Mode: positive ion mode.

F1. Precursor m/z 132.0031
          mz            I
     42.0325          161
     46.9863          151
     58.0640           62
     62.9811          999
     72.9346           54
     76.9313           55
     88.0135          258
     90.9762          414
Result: Likely inorganic or metal-containing ion. Confidence 0.80. Observed at 1.4 min.

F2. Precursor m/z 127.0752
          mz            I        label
     43.0173          999 C2H3O+ (loss of C5H8O)
     55.0542          112 C4H7+ (loss of C3H4O2)
     55.9335          144
     56.9642          109
     57.9349           81
     67.0524           98 C5H7+ (loss of C2H4O2)
     84.9591          101
     85.0276          525 C4H5O2+ (loss of C3H6)
     96.9590          180
    127.0757          106 C7H11O2+ (precursor)
Result: C7H11O2+; most likely C7H10O2 as [M+H]+. No structure assigned. A better scan would help confirm this. Confidence 0.88. Observed at 1.4 min.
Chance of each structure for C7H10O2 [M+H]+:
- 0.14 4-hydroxyhepta-3,5-dien-2-one, CC=CC(O)=CC(C)=O
- 0.09 2,6-dimethyl-2,3-dihydropyran-4-one, CC1=CC(=O)CC(C)O1
- 0.04 1-cyclopropylbutane-1,3-dione, CC(=O)CC(=O)C1CC1
- 0.04 2,5-dimethyl-2,3-dihydropyran-4-one, CC1=COC(C)CC1=O
- 0.69 other

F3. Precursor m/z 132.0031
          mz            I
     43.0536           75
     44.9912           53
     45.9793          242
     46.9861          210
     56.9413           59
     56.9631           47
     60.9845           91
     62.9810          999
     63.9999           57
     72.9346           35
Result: Likely inorganic or metal-containing ion. Confidence 0.80. Observed at 1.4 min.

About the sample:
Organism: Penicillium atrosanguineum
Acquired on: 6545 Q-TOF LC/MS
Study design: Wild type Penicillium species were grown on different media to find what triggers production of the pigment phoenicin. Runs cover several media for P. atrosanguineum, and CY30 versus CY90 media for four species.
Extract: methanol 1:1
Time: 11 days
Strain: 34669
Genotype: wild type
Medium: YES
Title: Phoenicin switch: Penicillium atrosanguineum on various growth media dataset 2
